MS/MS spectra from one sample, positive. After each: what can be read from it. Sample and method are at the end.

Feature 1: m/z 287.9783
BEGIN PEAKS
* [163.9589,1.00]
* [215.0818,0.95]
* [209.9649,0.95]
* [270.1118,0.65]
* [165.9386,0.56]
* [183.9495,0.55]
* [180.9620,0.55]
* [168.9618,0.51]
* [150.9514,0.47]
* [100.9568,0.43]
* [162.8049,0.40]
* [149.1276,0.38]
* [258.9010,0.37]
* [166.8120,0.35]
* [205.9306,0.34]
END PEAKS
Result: Reads as inorganic or metal-containing ion. Estimated probability 0.65. It comes off at 9.6 min.

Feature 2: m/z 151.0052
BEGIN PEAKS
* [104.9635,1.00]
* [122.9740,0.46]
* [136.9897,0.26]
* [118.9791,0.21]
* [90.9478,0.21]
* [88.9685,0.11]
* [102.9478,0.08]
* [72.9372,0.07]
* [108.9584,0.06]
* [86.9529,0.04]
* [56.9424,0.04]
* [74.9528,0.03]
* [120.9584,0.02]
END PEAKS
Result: Reads as inorganic or metal-containing ion. Estimated probability 0.80. It comes off at 9.6 min.

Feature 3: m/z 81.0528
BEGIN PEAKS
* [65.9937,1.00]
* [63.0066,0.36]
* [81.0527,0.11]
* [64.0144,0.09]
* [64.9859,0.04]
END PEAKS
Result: Best ion formula, uncertain: C5H6N+. What was isolated is the M+1 isotope of that ion. It comes off at 9.6 min.

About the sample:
MS platform: Q Exactive HF
Sample: method: LC-HRMS Q Exactive HF, positive mode; material: river surface water; setting: river, Luxembourg monitoring; extract: solid-phase extraction (HLB disk), acetonitrile/water 10:90
Project: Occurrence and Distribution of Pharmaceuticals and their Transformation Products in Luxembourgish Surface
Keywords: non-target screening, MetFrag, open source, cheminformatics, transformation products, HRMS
